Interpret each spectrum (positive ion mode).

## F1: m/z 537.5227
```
m/z 95.0850 intensiteit 48 [C7H11+]
m/z 97.1006 intensiteit 100 [C7H13+]
m/z 109.1009 intensiteit 53 [C8H13+]
m/z 111.1164 intensiteit 62 [C8H15+]
m/z 123.1167 intensiteit 27 [C9H15+]
m/z 125.1319 intensiteit 14 [C9H17+]
m/z 135.1163 intensiteit 10 [C10H15+]
m/z 137.1319 intensiteit 13 [C10H17+]
m/z 270.2791 intensiteit 14
m/z 282.2764 intensiteit 12
```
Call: Ion C35H69O3+, likely [M+H]+ of C35H68O3; structure open. Estimated probability 0.81. RT = 23.7 min

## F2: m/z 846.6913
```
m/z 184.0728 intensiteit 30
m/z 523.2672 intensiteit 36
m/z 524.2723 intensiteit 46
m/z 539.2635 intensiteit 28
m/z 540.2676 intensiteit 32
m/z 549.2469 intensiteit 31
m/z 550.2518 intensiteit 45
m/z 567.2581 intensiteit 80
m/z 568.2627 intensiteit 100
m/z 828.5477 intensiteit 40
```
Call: Ion formula probably C48H94NO10+. What was isolated is the M+2 isotope of that ion. RT = 23.7 min

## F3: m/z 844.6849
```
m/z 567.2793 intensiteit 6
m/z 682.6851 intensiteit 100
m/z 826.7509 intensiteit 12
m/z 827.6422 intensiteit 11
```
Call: Probably HexCer 42:1;O4, C48H93NO10, as [M+H]+. A better scan would help confirm this. Estimated probability 0.81. RT = 23.7 min

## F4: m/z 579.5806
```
m/z 95.0851 intensiteit 4
m/z 282.2786 intensiteit 5 [C18H36NO+]
m/z 295.3102 intensiteit 28 [C19H39N2+]
m/z 296.2940 intensiteit 100 [C19H38NO+]
m/z 309.3257 intensiteit 29 [C20H41N2+]
m/z 310.3099 intensiteit 98 [C20H40NO+]
m/z 313.3205 intensiteit 45 [C19H41N2O+]
m/z 324.3254 intensiteit 6 [C21H42NO+]
m/z 327.3361 intensiteit 44 [C20H43N2O+]
m/z 579.5874 intensiteit 16 [precursor]
```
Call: [M+H]+ of C37H74N2O2; probably N-[2-(heptadecanoylamino)ethyl]octadecanamide, CCCCCCCCCCCCCCCCCC(=O)NCCNC(=O)CCCCCCCCCCCCCCCC or a near isomer. Class: Fatty Acyls. Estimated probability 0.74. RT = 23.8 min.
Chance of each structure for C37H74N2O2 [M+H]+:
- N-[2-(heptadecanoylamino)ethyl]octadecanamide, CCCCCCCCCCCCCCCCCC(=O)NCCNC(=O)CCCCCCCCCCCCCCCC 0.74
- none of these 0.26

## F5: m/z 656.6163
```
m/z 252.2673 intensiteit 10 [C17H34N+]
m/z 264.2676 intensiteit 38 [C18H34N+]
m/z 265.2517 intensiteit 12 [C18H33O+]
m/z 282.2783 intensiteit 100 [C18H36NO+]
m/z 300.2887 intensiteit 40 [C18H38NO2+]
m/z 318.2991 intensiteit 5 [C18H40NO3+]
m/z 356.3496 intensiteit 4
m/z 602.5869 intensiteit 7 [C40H76NO2+ (3 H2O lost)]
m/z 620.5971 intensiteit 25 [C40H78NO3+ (2 H2O lost)]
m/z 638.6060 intensiteit 49 [C40H80NO4+ (H2O lost)]
```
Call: A weak lead: Cer 40:0;O4, C40H81NO5, [M+H]+. Estimated probability 0.55. RT = 23.8 min

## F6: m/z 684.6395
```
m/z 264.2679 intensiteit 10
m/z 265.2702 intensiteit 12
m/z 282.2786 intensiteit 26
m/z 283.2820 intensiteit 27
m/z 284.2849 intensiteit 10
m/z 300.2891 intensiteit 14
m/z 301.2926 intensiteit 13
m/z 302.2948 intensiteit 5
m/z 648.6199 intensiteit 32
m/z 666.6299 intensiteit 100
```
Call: Ion formula probably C42H84NO5+. What was isolated is the M+2 isotope of that ion. RT = 23.8 min

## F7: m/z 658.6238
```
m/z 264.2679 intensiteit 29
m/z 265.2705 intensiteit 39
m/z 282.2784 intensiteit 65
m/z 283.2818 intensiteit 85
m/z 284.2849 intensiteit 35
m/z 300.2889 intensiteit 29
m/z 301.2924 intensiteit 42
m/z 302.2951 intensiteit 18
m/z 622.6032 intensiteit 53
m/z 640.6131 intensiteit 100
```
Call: Ion formula probably C40H82NO5+. What was isolated is the M+2 isotope of that ion. RT = 23.8 min

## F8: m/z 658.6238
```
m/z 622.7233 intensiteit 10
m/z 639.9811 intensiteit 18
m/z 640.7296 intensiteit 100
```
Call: Ion formula C40H82NO5+; adduct and structure open. What was isolated is the M+2 isotope of that ion. RT = 23.8 min

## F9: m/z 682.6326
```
m/z 252.2682 intensiteit 9 [C17H34N+]
m/z 264.2679 intensiteit 42 [C18H34N+]
m/z 265.2520 intensiteit 19 [C18H33O+]
m/z 282.2785 intensiteit 100 [C18H36NO+]
m/z 300.2890 intensiteit 46 [C18H38NO2+]
m/z 318.2994 intensiteit 5 [C18H40NO3+]
m/z 424.3778 intensiteit 6 [C26H50NO3+]
m/z 628.6013 intensiteit 6 [C42H78NO2+ (3 H2O lost)]
m/z 646.6122 intensiteit 36 [C42H80NO3+ (2 H2O lost)]
m/z 664.6224 intensiteit 80 [C42H82NO4+ (H2O lost)]
```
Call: A weak lead: Cer 42:1;O4, C42H83NO5, [M+H]+. Estimated probability 0.55. RT = 23.9 min

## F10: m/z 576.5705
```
m/z 236.1852 intensiteit 17
m/z 264.2242 intensiteit 57
m/z 282.2380 intensiteit 5
m/z 292.2381 intensiteit 4
m/z 312.2731 intensiteit 4
m/z 546.5870 intensiteit 16
m/z 557.6580 intensiteit 4
m/z 558.5596 intensiteit 100 [C38H72NO+ (H2O lost)]
```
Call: Ion formula probably C38H74NO2+. Estimated probability 0.51. RT = 23.9 min

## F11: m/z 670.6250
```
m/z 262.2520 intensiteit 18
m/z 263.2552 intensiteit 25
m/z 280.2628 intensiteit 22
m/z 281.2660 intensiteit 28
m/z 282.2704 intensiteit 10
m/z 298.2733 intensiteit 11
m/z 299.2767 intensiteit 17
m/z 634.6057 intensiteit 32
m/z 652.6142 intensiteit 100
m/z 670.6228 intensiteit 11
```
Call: Precursor loses H2O to 652.6142, 2 H2O to 634.6057. Candidate ion formulas, none certain: C41H85NO3P+, score 0.09. RT = 23.9 min

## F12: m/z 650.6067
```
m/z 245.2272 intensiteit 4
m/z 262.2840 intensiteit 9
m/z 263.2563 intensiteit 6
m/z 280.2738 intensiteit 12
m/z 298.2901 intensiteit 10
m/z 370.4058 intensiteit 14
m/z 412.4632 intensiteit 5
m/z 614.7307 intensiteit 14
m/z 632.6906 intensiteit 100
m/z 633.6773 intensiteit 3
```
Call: Ion formula C41H80NO4+; adduct and structure open. A better scan would help confirm this. RT = 23.9 min

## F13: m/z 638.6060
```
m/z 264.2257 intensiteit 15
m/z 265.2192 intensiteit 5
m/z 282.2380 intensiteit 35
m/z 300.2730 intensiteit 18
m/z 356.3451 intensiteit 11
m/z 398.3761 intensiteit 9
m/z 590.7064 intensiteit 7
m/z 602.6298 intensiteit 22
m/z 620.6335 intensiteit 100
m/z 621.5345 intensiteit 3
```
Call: Ion formula probably C40H80NO4+. Some main peaks are unassigned, so the spectrum may be mixed. RT = 23.9 min

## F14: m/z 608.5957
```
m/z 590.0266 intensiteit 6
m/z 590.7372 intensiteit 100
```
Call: Ion formula C39H78NO3+; adduct and structure open. A better scan would help confirm this. Some main peaks are unassigned, so the spectrum may be mixed. RT = 23.9 min

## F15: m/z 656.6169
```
m/z 252.2682 intensiteit 11 [C17H34N+]
m/z 264.2679 intensiteit 42 [C18H34N+]
m/z 265.2519 intensiteit 19 [C18H33O+]
m/z 282.2785 intensiteit 100 [C18H36NO+]
m/z 300.2890 intensiteit 45 [C18H38NO2+]
m/z 318.2993 intensiteit 6 [C18H40NO3+]
m/z 356.3513 intensiteit 9 [C22H46NO2+]
m/z 602.5860 intensiteit 6 [C40H76NO2+ (3 H2O lost)]
m/z 620.5964 intensiteit 35 [C40H78NO3+ (2 H2O lost)]
m/z 638.6064 intensiteit 83 [C40H80NO4+ (H2O lost)]
```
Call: A weak lead: Cer 40:0;O4, C40H81NO5, [M+H]+. Estimated probability 0.55. RT = 24.0 min

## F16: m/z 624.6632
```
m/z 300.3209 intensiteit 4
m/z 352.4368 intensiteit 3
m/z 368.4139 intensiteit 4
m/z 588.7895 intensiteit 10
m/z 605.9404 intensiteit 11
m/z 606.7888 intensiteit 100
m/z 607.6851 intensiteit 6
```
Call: Likely inorganic or metal-containing ion. A better scan would help confirm this. Estimated probability 0.78. RT = 24.0 min

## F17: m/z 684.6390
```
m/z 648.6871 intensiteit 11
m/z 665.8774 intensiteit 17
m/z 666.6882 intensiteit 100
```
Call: Ion formula C42H84NO5+; adduct and structure open. What was isolated is the M+2 isotope of that ion. RT = 24.0 min

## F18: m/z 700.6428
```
m/z 252.2685 intensiteit 17 [C17H34N+]
m/z 264.2682 intensiteit 46 [C18H34N+]
m/z 265.2534 intensiteit 22
m/z 282.2788 intensiteit 100 [C18H36NO+]
m/z 283.2821 intensiteit 22
m/z 300.2894 intensiteit 38 [C18H38NO2+]
m/z 664.6237 intensiteit 29 [C42H82NO4+ (2 H2O lost)]
m/z 665.6268 intensiteit 20
m/z 682.6335 intensiteit 37 [C42H84NO5+ (H2O lost)]
m/z 683.6369 intensiteit 25
```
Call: Ion C42H86NO6+, likely [M+H]+ of C42H85NO6; structure open. Estimated probability 0.99. RT = 24.0 min

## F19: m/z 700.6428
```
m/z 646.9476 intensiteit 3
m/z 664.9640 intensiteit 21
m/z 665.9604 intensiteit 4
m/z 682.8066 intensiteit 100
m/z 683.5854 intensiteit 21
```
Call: Ion formula C42H86NO6+; adduct and structure open. A better scan would help confirm this. Some main peaks are unassigned, so the spectrum may be mixed. RT = 24.0 min

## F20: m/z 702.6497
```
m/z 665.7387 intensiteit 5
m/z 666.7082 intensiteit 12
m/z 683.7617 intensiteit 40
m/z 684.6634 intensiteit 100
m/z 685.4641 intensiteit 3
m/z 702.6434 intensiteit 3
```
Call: Ion formula probably C42H86NO6+. What was isolated is the M+2 isotope of that ion. RT = 24.0 min

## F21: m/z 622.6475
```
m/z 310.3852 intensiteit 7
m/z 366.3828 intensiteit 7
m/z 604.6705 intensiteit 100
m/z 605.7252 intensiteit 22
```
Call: Ion formula probably C41H84NO2+. RT = 24.1 min

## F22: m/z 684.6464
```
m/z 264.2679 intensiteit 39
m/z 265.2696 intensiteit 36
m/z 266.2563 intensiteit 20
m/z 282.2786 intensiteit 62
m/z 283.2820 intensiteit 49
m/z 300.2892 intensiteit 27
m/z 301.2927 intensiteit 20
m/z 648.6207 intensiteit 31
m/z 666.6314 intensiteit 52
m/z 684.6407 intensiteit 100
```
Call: No annotation. RT = 24.1 min

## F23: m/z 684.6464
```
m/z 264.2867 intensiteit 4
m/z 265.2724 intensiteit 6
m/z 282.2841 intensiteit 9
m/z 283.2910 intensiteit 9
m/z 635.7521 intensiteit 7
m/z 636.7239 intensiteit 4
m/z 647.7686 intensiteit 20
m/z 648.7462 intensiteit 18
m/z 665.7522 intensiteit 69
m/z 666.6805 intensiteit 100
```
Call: Ion formula probably C42H86NO5+. A better scan would help confirm this. Some main peaks are unassigned, so the spectrum may be mixed. RT = 24.1 min

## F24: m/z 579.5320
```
m/z 95.0851 intensiteit 33 [C7H11+]
m/z 97.1008 intensiteit 19 [C7H13+]
m/z 109.1009 intensiteit 31 [C8H13+]
m/z 111.1165 intensiteit 12 [C8H15+]
m/z 123.1166 intensiteit 19 [C9H15+]
m/z 137.1323 intensiteit 11 [C10H17+]
m/z 151.1479 intensiteit 6 [C11H19+]
m/z 284.2949 intensiteit 5
m/z 312.3258 intensiteit 5
m/z 579.5332 intensiteit 100 [precursor]
```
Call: Ion formula probably C37H71O4+. RT = 24.1 min

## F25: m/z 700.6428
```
m/z 95.0850 intensiteit 6 [C7H11+]
m/z 252.2681 intensiteit 15 [C17H34N+]
m/z 264.2679 intensiteit 45 [C18H34N+]
m/z 265.2519 intensiteit 21 [C18H33O+]
m/z 282.2784 intensiteit 100 [C18H36NO+]
m/z 300.2889 intensiteit 38 [C18H38NO2+]
m/z 340.2839 intensiteit 7 [C20H38NO3+]
m/z 646.6120 intensiteit 23 [C42H80NO3+ (3 H2O lost)]
m/z 664.6223 intensiteit 45 [C42H82NO4+ (2 H2O lost)]
m/z 682.6324 intensiteit 53 [C42H84NO5+ (H2O lost)]
```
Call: Ion C42H86NO6+, likely [M+H]+ of C42H85NO6; structure open. Estimated probability 0.99. RT = 24.1 min

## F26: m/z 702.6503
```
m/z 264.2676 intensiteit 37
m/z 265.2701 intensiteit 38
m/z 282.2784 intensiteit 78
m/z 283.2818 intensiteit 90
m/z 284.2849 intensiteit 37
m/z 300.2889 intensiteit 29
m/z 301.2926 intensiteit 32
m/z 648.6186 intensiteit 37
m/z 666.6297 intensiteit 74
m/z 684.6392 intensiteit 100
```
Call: Precursor loses H2O to 684.6392, 2 H2O to 666.6297, 3 H2O to 648.6186. RT = 24.2 min

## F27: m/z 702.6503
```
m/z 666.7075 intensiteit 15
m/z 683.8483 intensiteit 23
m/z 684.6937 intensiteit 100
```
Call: Ion formula probably C42H86NO6+. What was isolated is the M+2 isotope of that ion. RT = 24.2 min

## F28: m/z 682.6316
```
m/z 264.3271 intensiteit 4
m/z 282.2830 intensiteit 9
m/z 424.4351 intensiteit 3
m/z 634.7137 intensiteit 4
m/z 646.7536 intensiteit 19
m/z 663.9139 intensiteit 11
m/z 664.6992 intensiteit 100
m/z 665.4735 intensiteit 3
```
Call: Likely inorganic or metal-containing ion. Estimated probability 0.80. RT = 24.2 min

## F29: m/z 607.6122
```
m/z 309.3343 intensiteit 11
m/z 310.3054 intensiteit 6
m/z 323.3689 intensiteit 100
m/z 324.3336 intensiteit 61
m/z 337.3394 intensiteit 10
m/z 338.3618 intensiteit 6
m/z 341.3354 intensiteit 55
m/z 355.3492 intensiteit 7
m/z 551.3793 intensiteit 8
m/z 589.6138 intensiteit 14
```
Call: Ion formula C39H79N2O2+; adduct and structure open. A better scan would help confirm this. RT = 24.2 min

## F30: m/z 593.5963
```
m/z 309.3259 intensiteit 30 [C20H41N2+]
m/z 310.3097 intensiteit 100 [C20H40NO+]
m/z 311.3132 intensiteit 5
m/z 327.3362 intensiteit 48 [C20H43N2O+]
```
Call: [M+H]+ of C38H76N2O2; probably CCCCCCCCCCCCCCCCCC(=O)NCCNC(=O)CCCCCCCCCCCCCCCCC or a near isomer. Estimated probability 0.75. RT = 24.2 min.
Chance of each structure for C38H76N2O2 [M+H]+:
- CCCCCCCCCCCCCCCCCC(=O)NCCNC(=O)CCCCCCCCCCCCCCCCC 0.75
- none of these 0.25

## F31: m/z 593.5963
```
m/z 309.3515 intensiteit 100 [C22H45+]
m/z 310.2800 intensiteit 21
m/z 327.3177 intensiteit 36
m/z 575.6176 intensiteit 13
```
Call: Ion formula probably C38H77N2O2+. Estimated probability 0.68. RT = 24.2 min.
Chance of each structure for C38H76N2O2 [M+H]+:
- CCCCCCCCCCCCCCCCCC(=O)NCCNC(=O)CCCCCCCCCCCCCCCCC 0.12
- 19-methylheptatriacontanediamide, CC(CCCCCCCCCCCCCCCCCC(N)=O)CCCCCCCCCCCCCCCCCC(N)=O 0.03
- none of these 0.85

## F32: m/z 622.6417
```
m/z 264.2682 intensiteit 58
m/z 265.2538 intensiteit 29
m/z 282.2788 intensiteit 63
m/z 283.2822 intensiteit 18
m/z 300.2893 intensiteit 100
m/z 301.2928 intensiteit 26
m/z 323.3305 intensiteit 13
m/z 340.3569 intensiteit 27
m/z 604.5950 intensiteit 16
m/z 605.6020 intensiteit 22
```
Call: No confident match or formula. RT = 24.2 min

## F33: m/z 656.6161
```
m/z 252.2678 intensiteit 9 [C17H34N+]
m/z 264.2677 intensiteit 41 [C18H34N+]
m/z 265.2518 intensiteit 19 [C18H33O+]
m/z 282.2784 intensiteit 100 [C18H36NO+]
m/z 300.2888 intensiteit 44 [C18H38NO2+]
m/z 318.2993 intensiteit 6 [C18H40NO3+]
m/z 356.3520 intensiteit 8 [C22H46NO2+]
m/z 602.5863 intensiteit 6 [C40H76NO2+ (3 H2O lost)]
m/z 620.5961 intensiteit 30 [C40H78NO3+ (2 H2O lost)]
m/z 638.6065 intensiteit 76 [C40H80NO4+ (H2O lost)]
```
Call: A weak lead: Cer 40:0;O4, C40H81NO5, [M+H]+. Estimated probability 0.55. RT = 24.3 min

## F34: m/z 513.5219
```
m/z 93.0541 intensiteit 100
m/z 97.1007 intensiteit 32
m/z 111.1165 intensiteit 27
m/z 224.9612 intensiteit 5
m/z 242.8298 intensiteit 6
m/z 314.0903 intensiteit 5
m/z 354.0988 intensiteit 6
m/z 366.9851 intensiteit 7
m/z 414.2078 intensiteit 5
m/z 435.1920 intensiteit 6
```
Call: Candidate ion formulas, none certain: C33H69O3+, score 0.66. If right, neutral C33H68O3, [M+H]+. Assuming C33H69O3+: fragments: 111.1165 C8H15+, 97.1007 C7H13+, 93.0541 C3H9O3+. RT = 24.3 min

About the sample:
Source given for the study: soil microbial community
Instrument: LTQ Orbitrap Velos Pro
Study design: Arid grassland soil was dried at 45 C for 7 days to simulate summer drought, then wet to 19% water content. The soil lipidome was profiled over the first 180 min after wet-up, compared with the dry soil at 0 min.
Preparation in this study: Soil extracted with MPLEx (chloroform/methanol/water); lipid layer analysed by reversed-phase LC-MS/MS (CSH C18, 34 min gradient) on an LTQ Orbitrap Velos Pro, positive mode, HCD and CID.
Sample: method: LC-MS/MS positive mode, reversed-phase lipidomics; treatment: rewetting with water to 19% gravimetric water; time: 180 min after wet-up; material: arid grassland soil
Project: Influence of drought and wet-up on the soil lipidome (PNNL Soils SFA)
